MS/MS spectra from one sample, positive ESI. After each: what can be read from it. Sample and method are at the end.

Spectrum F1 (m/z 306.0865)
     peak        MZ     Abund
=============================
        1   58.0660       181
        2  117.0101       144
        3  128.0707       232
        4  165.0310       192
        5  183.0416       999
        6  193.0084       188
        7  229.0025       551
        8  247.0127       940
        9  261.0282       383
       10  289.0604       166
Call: Precursor loses NH3 to 289.0604, C3H9N to 247.0127. Small ions: 128.0707 C6H10NO2+. No formula scored well. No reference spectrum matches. It comes off at 1.8 min.

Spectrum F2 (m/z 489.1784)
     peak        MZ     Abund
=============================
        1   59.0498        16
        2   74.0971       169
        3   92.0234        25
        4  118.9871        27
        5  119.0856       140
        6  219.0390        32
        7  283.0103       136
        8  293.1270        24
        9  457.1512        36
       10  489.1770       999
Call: Small ions: 119.0856 C9H11+, 74.0971 C4H12N+. No formula scored well. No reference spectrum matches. It comes off at 2.2 min.

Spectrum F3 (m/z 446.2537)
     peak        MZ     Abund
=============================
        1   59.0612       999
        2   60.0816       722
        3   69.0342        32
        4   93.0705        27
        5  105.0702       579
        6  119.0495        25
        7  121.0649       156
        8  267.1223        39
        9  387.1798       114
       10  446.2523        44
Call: Small ions: 121.0649 C8H9O+, 105.0702 C8H9+. No formula scored well. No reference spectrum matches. It comes off at 1.9 min.

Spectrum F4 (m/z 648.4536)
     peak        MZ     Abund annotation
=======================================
        1   59.0500       440  C3H7O+
        2   87.0446       173 C4H7O2+
        3   89.0603       999 C4H9O2+
        4  101.0601       102 C5H9O2+
        5  103.0393       119 C4H7O3+
        6  103.0757       194 C5H11O2+
        7  117.0548        91 C5H9O3+
        8  133.0861       399 C6H13O3+
        9  147.1014       105 C7H15O3+
       10  177.1120        93 C8H17O4+
Call: C30H66NO13+; most likely C30H62O13 as [M+NH4]+. No structure assigned. Class: Organooxygen compounds. (p = 0.85). It comes off at 1.7 min.

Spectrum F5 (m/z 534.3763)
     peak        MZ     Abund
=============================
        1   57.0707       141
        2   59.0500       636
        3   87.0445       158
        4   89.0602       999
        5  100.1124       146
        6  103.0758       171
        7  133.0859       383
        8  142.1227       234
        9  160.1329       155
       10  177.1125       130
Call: Small ions: 142.1227 C8H16NO+, 133.0859 C6H13O3+, 103.0758 C5H11O2+, 100.1124 C6H14N+, 89.0602 C4H9O2+, 87.0445 C4H7O2+. No formula scored well. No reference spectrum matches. It comes off at 2.1 min.

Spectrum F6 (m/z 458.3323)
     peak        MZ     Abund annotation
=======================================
        1   59.0500       875  C3H7O+
        2   74.0973       428
        3   77.0241       207 C2H5O3+
        4   89.0602       923 C4H9O2+
        5  105.0703       229   C8H9+
        6  120.0810       999
        7  133.0862       234 C6H13O3+
        8  180.1019       664 C10H14NO2+
        9  441.3084       362 C21H45O9+
       10  458.3339       242 C21H48NO9+ (precursor)
Call: Composition C21H48NO9+; not identified further. Class: Organooxygen compounds. This scan alone may not settle the call. (p = 0.95). It comes off at 2.0 min.

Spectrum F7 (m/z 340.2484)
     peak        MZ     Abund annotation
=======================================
        1   59.0500        49  C3H7O+
        2   60.0816       115 C3H10N+
        3   81.0705        58   C6H9+
        4   85.0290       999 C4H5O2+
        5   89.0602        53
        6   95.0859        64  C7H11+
        7  144.1020        45 C7H14NO2+
        8  161.1326        28
        9  179.1426        30
       10  340.2480       631 C19H34NO4+ (precursor)
Call: Probably CAR 12:2, C19H33NO4, as [M+H]+. (p = 0.80). It comes off at 1.9 min.

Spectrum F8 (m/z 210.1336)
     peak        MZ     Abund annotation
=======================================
        1   59.0499       178  C3H7O+
        2   70.0659       195  C4H8N+
        3   88.0763       353 C4H10NO+
        4   89.0604       167 C4H9O2+
        5   94.0656       136  C6H8N+
        6  106.0866       999 C4H12NO2+
        7  118.0864       205 C5H12NO2+
        8  149.0233       488
        9  150.1276       651
       10  210.1333       893 C8H20NO5+ (precursor)
Call: [M+H]+ of C8H19NO5; best candidate, uncertain: bis-tris, OCCN(CCO)C(CO)(CO)CO. Class: Organonitrogen compounds. (p = 0.54). It comes off at 1.7 min.
Possible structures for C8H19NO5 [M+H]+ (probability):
- bis-tris, OCCN(CCO)C(CO)(CO)CO, p=0.54
- not listed, p=0.46

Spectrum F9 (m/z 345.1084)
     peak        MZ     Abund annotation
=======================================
        1   59.0612        15 C2H7N2+
        2   99.0447        16 C5H7O2+
        3  237.0652        37
        4  252.0650        19
        5  256.0967        67 C15H14NO3+
        6  267.0887        42
        7  268.0963       131
        8  269.0922        23 C15H13N2O3+
        9  284.0916       358 C16H14NO4+
       10  345.1078       999 C17H17N2O6+ (precursor)
Call: [M+H]+ of C17H16N2O6; best candidate, uncertain: Dehydronifedipine, COC(=O)c1c(C)nc(C)c(C(=O)OC)c1-c1ccccc1[N+](=O)[O-]. Class: Benzene and substituted derivatives. (p = 0.52). It comes off at 1.9 min.
Possible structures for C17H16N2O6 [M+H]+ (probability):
- Dehydronifedipine, COC(=O)c1c(C)nc(C)c(C(=O)OC)c1-c1ccccc1[N+](=O)[O-], p=0.52
- COC(=O)c1c(C)nc(C)c(C(=O)OC)c1-c1cccc([N+](=O)[O-])c1, p=0.07
- not listed, p=0.41

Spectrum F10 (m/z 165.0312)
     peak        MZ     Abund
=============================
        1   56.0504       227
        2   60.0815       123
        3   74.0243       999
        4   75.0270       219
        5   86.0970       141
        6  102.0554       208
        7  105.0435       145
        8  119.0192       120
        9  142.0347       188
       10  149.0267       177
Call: Small ions: 102.0554 C4H8NO2+. No formula scored well. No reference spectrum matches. It comes off at 1.6 min.

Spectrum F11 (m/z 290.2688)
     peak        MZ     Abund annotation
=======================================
        1   56.0504        44  C3H6N+
        2   57.0706        27   C4H9+
        3   58.0660        39  C3H8N+
        4   74.0607        77 C3H8NO+
        5   88.0763       127 C4H10NO+
        6  118.0866        35 C5H12NO2+
        7  122.0814        72 C4H12NO3+
        8  242.2477       351 C15H32NO+
        9  267.0588        48
       10  290.2689       999 C16H36NO3+ (precursor)
Call: C16H36NO3+; most likely C16H35NO3 as [M+H]+. No structure assigned. Class: Organonitrogen compounds. (p = 0.90). It comes off at 2.5 min.
Possible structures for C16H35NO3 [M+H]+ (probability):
- N,N-bis(2-hydroxyethyl)dodecan-1-amine oxide, CCCCCCCCCCCC[N+]([O-])(CCO)CCO, p=0.49
- not listed, p=0.51

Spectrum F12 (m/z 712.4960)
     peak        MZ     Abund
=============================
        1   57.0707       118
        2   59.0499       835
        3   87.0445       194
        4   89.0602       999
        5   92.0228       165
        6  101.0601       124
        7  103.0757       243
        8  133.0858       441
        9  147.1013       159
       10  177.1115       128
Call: Small ions: 133.0858 C6H13O3+, 103.0757 C5H11O2+, 101.0601 C5H9O2+, 89.0602 C4H9O2+, 87.0445 C4H7O2+. No formula scored well. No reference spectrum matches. It comes off at 2.1 min.

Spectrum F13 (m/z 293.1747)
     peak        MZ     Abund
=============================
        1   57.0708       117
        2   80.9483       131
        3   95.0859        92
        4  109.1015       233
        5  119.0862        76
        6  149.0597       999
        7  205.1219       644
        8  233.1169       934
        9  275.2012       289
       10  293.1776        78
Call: C17H25O4+; most likely C17H24O4 as [M+H]+. No structure assigned. It comes off at 2.5 min.

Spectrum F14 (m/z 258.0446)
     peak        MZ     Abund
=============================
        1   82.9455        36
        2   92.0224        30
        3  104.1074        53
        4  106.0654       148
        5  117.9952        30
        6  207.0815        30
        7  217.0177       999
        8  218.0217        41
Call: Small ions: 106.0654 C7H8N+. No formula scored well. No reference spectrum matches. It comes off at 1.5 min.

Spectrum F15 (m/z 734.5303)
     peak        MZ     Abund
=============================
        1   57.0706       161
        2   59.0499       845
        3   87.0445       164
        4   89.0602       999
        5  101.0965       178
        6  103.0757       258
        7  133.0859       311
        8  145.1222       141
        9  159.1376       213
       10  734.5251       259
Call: Small ions: 133.0859 C6H13O3+, 103.0757 C5H11O2+, 101.0965 C6H13O+, 89.0602 C4H9O2+, 87.0445 C4H7O2+. No formula scored well. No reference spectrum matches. It comes off at 2.1 min.

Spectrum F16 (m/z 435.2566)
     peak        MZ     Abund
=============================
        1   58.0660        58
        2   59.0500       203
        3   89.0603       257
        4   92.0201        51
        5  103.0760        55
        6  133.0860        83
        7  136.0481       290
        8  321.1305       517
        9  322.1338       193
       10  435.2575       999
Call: Tentative composition C19H40NaO9+. This ion alone may not settle the call. It comes off at 1.7 min.

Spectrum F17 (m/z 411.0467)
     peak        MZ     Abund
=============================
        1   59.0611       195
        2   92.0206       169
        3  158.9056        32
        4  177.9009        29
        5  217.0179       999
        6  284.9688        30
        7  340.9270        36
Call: Ranked ion formulas (unconfirmed): C11H17N4O9P2+, score 0.15. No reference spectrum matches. It comes off at 0.9 min.

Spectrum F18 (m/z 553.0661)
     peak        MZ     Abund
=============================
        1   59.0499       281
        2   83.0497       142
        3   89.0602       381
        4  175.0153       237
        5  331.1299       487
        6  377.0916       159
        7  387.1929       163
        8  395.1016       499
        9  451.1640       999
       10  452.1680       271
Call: Small ions: 89.0602 C4H9O2+, 83.0497 C5H7O+. No formula scored well. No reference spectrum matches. It comes off at 2.5 min.

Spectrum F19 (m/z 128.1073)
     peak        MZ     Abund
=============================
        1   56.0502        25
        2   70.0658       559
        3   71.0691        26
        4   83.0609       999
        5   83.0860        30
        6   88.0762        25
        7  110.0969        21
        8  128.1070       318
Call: Composition C7H14NO+; not identified further. Much of the strong signal is not assigned to this ion. It comes off at 1.6 min.

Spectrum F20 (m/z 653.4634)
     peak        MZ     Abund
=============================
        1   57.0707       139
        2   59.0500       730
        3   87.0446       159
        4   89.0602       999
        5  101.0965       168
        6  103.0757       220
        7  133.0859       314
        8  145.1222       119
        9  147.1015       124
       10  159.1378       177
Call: Small ions: 147.1015 C7H15O3+, 133.0859 C6H13O3+, 103.0757 C5H11O2+, 101.0965 C6H13O+, 89.0602 C4H9O2+, 87.0446 C4H7O2+. No formula scored well. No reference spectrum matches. It comes off at 2.2 min.

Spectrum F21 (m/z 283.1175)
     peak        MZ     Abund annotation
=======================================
        1   69.0342        49  C4H5O+
        2   83.0497        30
        3   91.0545        33
        4  109.1014        42  C8H13+
        5  111.0444        26
        6  119.0494       999  C8H7O+
        7  120.0528        59
        8  137.0599        25
        9  247.1694        37
       10  251.0812        78
Call: Tentative composition C14H19O6+. This spectrum alone may not be enough to confirm it. (p = 0.77). It comes off at 1.9 min.

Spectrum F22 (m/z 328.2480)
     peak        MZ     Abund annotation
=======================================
        1   59.0611        93
        2   60.0816       858 C3H10N+
        3   98.9846        77
        4  121.0285       326 C7H5O2+
        5  149.0597       999 C9H9O2+
        6  150.0627       163
        7  167.1428        57 C11H19O+
        8  195.1379       449 C12H19O2+
        9  205.0861        78
       10  269.1747       383 C15H25O4+
Call: Tentative composition C18H34NO4+. (p = 0.71). It comes off at 2.3 min.

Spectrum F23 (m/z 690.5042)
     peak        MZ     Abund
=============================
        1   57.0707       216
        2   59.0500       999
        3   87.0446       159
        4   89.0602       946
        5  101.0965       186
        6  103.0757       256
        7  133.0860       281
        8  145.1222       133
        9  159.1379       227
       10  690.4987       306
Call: Small ions: 133.0860 C6H13O3+, 103.0757 C5H11O2+, 101.0965 C6H13O+, 89.0602 C4H9O2+, 87.0446 C4H7O2+. No formula scored well. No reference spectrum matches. It comes off at 2.1 min.

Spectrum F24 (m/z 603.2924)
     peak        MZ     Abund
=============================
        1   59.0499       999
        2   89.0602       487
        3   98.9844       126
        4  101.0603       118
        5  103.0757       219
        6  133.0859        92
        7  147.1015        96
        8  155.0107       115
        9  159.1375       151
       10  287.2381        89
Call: Small ions: 147.1015 C7H15O3+, 133.0859 C6H13O3+, 103.0757 C5H11O2+, 101.0603 C5H9O2+, 89.0602 C4H9O2+. No formula scored well. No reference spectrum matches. It comes off at 2.7 min.

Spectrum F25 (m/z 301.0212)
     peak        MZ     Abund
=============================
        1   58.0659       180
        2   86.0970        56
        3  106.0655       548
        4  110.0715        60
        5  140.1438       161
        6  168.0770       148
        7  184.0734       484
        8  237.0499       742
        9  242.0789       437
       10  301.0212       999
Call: Small ions: 106.0655 C7H8N+, 86.0970 C5H12N+. No formula scored well. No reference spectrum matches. It comes off at 1.6 min.

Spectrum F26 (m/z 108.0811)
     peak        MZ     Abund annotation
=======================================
        1   67.0550        22   C5H7+
        2   90.9164        47
        3   93.0577       101 C6H7N+•
        4  108.0811       999 C7H10N+ (precursor)
Call: C7H10N+; most likely C7H9N as [M+H]+. No structure assigned. (p = 0.86). It comes off at 1.2 min.
Possible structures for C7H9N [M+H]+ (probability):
- N-Methylaniline, CNc1ccccc1, p=0.11
- o-Toluidine, Cc1ccccc1N, p=0.05
- 4-Methylaniline, Cc1ccc(N)cc1, p=0.05
- 2,4-Lutidine, Cc1ccnc(C)c1, p=0.03
- not listed, p=0.76

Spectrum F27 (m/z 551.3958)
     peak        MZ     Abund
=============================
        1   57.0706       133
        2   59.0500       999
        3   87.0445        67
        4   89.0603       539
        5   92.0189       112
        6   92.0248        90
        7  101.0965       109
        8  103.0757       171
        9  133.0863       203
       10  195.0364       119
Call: Small ions: 133.0863 C6H13O3+, 103.0757 C5H11O2+, 101.0965 C6H13O+, 92.0248 C4H2N3+, 89.0603 C4H9O2+, 87.0445 C4H7O2+. No formula scored well. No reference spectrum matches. It comes off at 2.3 min.

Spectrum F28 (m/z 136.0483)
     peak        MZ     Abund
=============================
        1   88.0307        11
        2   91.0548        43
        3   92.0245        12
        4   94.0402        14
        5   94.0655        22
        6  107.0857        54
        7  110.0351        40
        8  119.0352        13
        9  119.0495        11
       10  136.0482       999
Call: Tentative composition C4H7N3NaO+. This scan alone may not settle the call. It comes off at 1.7 min.

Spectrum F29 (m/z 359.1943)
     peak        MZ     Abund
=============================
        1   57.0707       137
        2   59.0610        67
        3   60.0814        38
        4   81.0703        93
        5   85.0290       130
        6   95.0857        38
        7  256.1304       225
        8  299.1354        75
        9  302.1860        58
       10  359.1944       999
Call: Small ions: 95.0857 C7H11+, 85.0290 C4H5O2+, 81.0703 C6H9+, 60.0814 C3H10N+, 59.0610 C2H7N2+. No formula scored well. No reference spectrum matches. It comes off at 2.0 min.

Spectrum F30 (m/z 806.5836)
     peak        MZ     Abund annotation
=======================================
        1   57.0707       151   C4H9+
        2   59.0499       326  C3H7O+
        3   89.0602       999 C4H9O2+
        4  101.0965       253 C6H13O+
        5  103.0757       136 C5H11O2+
        6  133.0860       140 C6H13O3+
        7  145.1222       289 C8H17O2+
        8  189.1484       128 C10H21O3+
        9  203.1642       124 C11H23O3+
       10  806.5826       196 C39H84NO15+ (precursor)
Call: C39H84NO15+; most likely C39H80O15 as [M+NH4]+. No structure assigned. Class: Organooxygen compounds. (p = 0.78). It comes off at 2.2 min.

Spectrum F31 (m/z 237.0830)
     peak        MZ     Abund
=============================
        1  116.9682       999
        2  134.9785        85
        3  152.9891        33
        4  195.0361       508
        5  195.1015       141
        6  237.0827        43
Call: Likely calcium adduct ion: CaC8H21O3S+. (p = 0.73). It comes off at 2.4 min.

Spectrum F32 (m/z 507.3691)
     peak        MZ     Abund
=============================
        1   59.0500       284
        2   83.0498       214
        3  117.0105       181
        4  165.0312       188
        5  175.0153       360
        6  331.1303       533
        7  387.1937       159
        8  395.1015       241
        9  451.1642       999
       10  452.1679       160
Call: Small ions: 83.0498 C5H7O+. No formula scored well. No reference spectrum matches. It comes off at 2.4 min.

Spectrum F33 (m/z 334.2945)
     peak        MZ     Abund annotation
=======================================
        1   86.0607        38 C4H8NO+
        2   88.0762       153 C4H10NO+
        3   95.0861        34  C7H11+
        4  156.1379        40 C9H18NO+
        5  195.1013       280
        6  242.2477       279 C15H32NO+
        7  286.2728       111
        8  291.1203        37
        9  306.1599        44
       10  334.2942       999 C18H40NO4+ (precursor)
Call: C18H40NO4+; most likely C18H40NO4 as [M]+. No structure assigned. Class: Organonitrogen compounds. (p = 0.77). It comes off at 2.4 min.
Possible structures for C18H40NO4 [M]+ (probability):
- CCCCCCCCCCCC[N+](CO)(CCO)CC(O)CO (in silico), p=0.12
- CCCCCCCCCCCC[N+](CCO)(CCO)CC(O)O (in silico), p=0.03
- not listed, p=0.85

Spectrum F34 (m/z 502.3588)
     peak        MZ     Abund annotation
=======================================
        1   58.0660       251
        2   59.0500       642  C3H7O+
        3   89.0602       999 C4H9O2+
        4  101.0968       150 C6H13O+
        5  103.0758       245 C5H11O2+
        6  116.1070       267
        7  120.0809       249
        8  133.0859       342 C6H13O3+
        9  180.1018       157 C10H14NO2+
       10  485.3324       206 C23H49O10+
Call: Composition C23H52NO10+; not identified further. Class: Organooxygen compounds. This scan alone may not settle the call. (p = 0.97). It comes off at 1.9 min.

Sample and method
Organism or sample type: Homo sapiens
Instrument: Q-Exactive MS
Study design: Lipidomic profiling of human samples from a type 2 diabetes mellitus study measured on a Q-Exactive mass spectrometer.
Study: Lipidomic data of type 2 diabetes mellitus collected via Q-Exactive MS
Tags: metabolomics
